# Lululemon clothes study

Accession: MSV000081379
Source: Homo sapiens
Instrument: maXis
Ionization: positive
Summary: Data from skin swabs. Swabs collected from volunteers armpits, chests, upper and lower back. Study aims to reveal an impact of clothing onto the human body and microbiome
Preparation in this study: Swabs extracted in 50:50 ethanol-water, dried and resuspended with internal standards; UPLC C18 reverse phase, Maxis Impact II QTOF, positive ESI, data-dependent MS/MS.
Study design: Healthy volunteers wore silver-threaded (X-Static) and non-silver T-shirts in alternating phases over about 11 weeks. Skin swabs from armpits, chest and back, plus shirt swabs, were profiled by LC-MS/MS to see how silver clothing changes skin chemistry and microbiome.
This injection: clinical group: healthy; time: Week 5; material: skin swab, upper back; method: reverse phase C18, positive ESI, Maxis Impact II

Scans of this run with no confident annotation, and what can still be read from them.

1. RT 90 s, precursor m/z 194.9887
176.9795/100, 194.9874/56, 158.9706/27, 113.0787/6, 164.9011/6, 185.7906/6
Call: Precursor loses H2O to 176.9795. Formula candidates: C6H4NaO6+ (score 0.49, explains 68%). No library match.

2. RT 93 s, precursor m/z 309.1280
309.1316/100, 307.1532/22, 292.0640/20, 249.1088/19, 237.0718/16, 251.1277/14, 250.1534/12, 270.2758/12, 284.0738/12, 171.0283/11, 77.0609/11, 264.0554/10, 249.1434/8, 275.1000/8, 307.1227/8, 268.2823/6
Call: Best ion formula, uncertain: C14H22NaO6+. This ion alone may not settle the call.

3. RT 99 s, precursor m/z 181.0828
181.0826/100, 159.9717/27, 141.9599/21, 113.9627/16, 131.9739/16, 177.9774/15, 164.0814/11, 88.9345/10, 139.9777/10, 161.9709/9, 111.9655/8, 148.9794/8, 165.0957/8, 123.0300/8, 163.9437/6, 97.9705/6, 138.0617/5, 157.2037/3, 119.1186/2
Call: Likely inorganic or metal-containing ion. A better scan would help confirm this.

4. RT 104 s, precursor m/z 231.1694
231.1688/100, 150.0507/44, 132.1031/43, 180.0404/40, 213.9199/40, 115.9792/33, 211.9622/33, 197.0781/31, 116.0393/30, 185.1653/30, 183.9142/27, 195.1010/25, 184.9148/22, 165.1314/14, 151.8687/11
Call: Best ion formula, uncertain: C11H23N2O3+. A better scan would help confirm this. Some main peaks are unassigned, so the spectrum may be mixed.

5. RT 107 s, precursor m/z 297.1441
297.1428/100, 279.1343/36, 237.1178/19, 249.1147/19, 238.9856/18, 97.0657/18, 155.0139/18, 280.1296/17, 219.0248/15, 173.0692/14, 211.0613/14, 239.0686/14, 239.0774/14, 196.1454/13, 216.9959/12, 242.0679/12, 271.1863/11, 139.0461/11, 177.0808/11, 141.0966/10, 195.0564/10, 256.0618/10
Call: Best ion formula, uncertain: C12H22N2NaO5+. A better scan would help confirm this.

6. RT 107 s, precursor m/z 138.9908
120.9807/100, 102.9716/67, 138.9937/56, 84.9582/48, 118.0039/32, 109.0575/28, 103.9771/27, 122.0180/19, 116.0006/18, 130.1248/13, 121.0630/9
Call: Likely inorganic or metal-containing ion.

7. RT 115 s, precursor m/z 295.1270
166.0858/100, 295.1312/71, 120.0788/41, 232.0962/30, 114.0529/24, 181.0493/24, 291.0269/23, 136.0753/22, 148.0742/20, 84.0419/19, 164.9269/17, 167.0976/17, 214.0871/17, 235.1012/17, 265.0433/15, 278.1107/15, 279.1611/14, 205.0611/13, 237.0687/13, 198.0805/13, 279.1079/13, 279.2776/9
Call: Tentatively Glutamylphenylalanine, NC(CCC(=O)NC(Cc1ccccc1)C(=O)O)C(=O)O or a related isomer (C14H18N2O5, [M+H]+). Class: Carboxylic acids and derivatives.
Possible structures for C14H18N2O5 [M+H]+ (probability): Glutamylphenylalanine, NC(CCC(=O)NC(Cc1ccccc1)C(=O)O)C(=O)O (0.43); 4-amino-4-[(1-carboxy-2-phenylethyl)carbamoyl]butanoic acid, NC(CCC(=O)O)C(=O)NC(Cc1ccccc1)C(=O)O (0.05); other (0.52)
Assigned peaks: 136.0753 = C8H10NO+ (loss of C6H9NO4); 148.0742 = C9H10NO+ (loss of C5H9NO4); 166.0858 = C9H12NO2+ (loss of C5H7NO3); 181.0493 = C9H9O4+ (loss of C5H10N2O); 205.0611 = C10H9N2O3+ (loss of C4H10O2); 214.0871 = C13H12NO2+ (loss of CH7NO3); 232.0962 = C13H14NO3+ (loss of CH5NO2); 295.1312 = C14H19N2O5+ precursor

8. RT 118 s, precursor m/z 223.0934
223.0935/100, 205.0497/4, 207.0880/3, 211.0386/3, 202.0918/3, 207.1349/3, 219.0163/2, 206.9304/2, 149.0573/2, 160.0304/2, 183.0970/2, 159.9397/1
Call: Best ion formula, uncertain: C10H16NaO4+. A better scan would help confirm this.

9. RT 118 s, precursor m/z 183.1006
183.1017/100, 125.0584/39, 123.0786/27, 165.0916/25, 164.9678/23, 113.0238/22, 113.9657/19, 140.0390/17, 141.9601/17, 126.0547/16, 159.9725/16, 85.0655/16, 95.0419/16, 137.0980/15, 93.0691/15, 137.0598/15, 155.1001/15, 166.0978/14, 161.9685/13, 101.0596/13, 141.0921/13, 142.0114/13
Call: Best ion formula, uncertain: C10H15O3+.

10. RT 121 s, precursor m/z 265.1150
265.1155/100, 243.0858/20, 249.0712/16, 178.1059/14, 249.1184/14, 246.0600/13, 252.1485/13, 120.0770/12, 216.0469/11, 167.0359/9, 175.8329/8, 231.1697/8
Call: Best ion formula, uncertain: C13H17N2O4+. A better scan would help confirm this.

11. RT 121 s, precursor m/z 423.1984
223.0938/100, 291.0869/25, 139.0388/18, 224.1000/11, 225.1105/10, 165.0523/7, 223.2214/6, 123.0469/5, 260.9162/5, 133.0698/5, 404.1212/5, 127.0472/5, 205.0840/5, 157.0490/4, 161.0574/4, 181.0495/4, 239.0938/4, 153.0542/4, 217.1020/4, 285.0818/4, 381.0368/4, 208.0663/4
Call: Best ion formula, uncertain: C20H32NaO8+.
Assigned peaks: 139.0388 = C7H7O3+; 161.0574 = C8H10NaO2+; 165.0523 = C7H10NaO3+; 181.0495 = C9H9O4+; 217.1020 = C17H13+; 223.0938 = C10H16NaO4+; 239.0938 = C12H15O5+ (loss of C8H17NaO3); 291.0869 = C13H16NaO6+ (loss of C7H16O2)

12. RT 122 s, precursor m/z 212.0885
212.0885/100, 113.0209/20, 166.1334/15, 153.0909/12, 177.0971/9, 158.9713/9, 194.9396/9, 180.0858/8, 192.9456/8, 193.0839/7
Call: Ion formula C8H15NNaO4+; adduct and structure open. This ion alone may not settle the call.

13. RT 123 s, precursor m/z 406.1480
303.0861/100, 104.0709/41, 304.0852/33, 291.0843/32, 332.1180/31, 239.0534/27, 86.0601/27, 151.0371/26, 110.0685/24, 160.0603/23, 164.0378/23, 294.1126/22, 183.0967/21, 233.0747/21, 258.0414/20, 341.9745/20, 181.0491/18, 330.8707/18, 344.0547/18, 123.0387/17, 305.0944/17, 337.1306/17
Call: Small ions: 104.0709 C4H10NO2+, 86.0601 C4H8NO+. No confident formula. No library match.

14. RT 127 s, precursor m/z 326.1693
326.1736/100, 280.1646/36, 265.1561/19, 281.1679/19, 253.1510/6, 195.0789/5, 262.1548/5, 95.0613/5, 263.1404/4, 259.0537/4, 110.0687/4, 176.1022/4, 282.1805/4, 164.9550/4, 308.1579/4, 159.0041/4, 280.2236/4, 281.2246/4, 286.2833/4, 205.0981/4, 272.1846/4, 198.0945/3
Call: C15H24N3O5+; most likely C15H23N3O5 as [M+H]+. No structure assigned. Class: Carboxylic acids and derivatives. A better scan would help confirm this.
Possible structures for C15H23N3O5 [M+H]+ (probability): O=C(O)CCCCCCCC(=O)NC(Cc1cnc[nH]1)C(=O)O (in silico) (0.14); other (0.86)
Assigned peaks: 95.0613 = C5H7N2+; 159.0041 = C4H3N2O5+ (loss of C11H21N); 176.1022 = C6H14N3O3+ (loss of C9H10O2); 205.0981 = C11H13N2O2+ (loss of C4H11NO3); 262.1548 = C14H20N3O2+ (loss of CH2O2 + H2O); 263.1404 = C14H19N2O3+ (loss of CH5NO2); 265.1561 = C14H21N2O3+ (loss of CH3NO2); 280.1646 = C14H22N3O3+ (loss of CH2O2); 282.1805 = C14H24N3O3+ (loss of CO2); 308.1579 = C15H22N3O4+ (loss of H2O); 326.1736 = C15H24N3O5+ precursor

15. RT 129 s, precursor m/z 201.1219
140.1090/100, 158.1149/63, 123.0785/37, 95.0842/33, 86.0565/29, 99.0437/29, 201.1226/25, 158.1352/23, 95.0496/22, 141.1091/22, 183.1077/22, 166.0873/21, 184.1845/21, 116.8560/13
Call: Best ion formula, uncertain: C9H17N2O3+. A better scan would help confirm this. Some main peaks are unassigned, so the spectrum may be mixed.

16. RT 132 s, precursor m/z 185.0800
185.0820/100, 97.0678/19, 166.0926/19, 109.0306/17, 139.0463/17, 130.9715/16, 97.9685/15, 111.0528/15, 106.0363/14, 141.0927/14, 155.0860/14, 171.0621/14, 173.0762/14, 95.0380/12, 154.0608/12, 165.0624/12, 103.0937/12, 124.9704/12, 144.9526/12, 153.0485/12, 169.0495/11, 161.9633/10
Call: Ion formula C9H13O4+; adduct and structure open. A better scan would help confirm this. Some main peaks are unassigned, so the spectrum may be mixed.

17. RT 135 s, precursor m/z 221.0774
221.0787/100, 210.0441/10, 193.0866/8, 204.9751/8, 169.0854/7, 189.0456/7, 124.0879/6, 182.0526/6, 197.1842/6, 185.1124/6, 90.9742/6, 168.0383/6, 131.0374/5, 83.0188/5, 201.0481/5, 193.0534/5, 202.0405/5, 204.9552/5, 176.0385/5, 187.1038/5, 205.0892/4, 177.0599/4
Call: Ion formula C10H14NaO4+; adduct and structure open. This ion alone may not settle the call.

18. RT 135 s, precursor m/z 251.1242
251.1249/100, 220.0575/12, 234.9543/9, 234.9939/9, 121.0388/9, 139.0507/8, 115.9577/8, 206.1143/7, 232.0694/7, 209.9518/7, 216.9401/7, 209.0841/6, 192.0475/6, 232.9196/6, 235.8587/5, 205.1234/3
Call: Best ion formula, uncertain: C12H20NaO4+. A better scan would help confirm this.

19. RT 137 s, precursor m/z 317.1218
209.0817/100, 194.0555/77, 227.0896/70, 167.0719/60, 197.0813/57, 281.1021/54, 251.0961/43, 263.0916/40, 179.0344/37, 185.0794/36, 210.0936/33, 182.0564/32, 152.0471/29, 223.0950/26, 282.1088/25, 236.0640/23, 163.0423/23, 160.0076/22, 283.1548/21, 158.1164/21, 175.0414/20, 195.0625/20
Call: Best ion formula, uncertain: C14H21O8+.
Assigned peaks: 167.0719 = C9H11O3+ (loss of C5H10O5); 185.0794 = C9H13O4+ (loss of C5H8O4); 197.0813 = C10H13O4+ (loss of C4H8O4); 209.0817 = C11H13O4+ (loss of C3H8O4); 223.0950 = C12H15O4+ (loss of C2H6O4); 227.0896 = C11H15O5+ (loss of C3H6O3); 263.0916 = C14H15O5+ (loss of 3 H2O); 281.1021 = C14H17O6+ (loss of 2 H2O)

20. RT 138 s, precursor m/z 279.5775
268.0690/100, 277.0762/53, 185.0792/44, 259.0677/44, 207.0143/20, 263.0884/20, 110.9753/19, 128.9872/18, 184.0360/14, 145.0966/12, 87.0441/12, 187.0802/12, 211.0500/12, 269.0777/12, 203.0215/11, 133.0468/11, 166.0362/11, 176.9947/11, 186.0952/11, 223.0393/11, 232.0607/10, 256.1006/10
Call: No confident formula. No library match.

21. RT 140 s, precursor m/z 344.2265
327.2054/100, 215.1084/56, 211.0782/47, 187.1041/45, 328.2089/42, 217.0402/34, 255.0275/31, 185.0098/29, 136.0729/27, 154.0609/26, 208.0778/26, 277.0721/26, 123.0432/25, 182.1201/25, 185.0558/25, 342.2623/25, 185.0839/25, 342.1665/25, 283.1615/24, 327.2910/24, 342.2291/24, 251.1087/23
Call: Ion formula C14H34NO8+; adduct and structure open. A better scan would help confirm this. Some main peaks are unassigned, so the spectrum may be mixed.

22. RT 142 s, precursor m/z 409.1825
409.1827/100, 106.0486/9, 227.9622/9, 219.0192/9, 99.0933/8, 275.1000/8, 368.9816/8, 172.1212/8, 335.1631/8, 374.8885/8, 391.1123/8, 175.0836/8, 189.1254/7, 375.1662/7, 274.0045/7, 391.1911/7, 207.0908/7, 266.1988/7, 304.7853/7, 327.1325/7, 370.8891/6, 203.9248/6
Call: Best ion formula, uncertain: C19H30NaO8+. This ion alone may not settle the call.
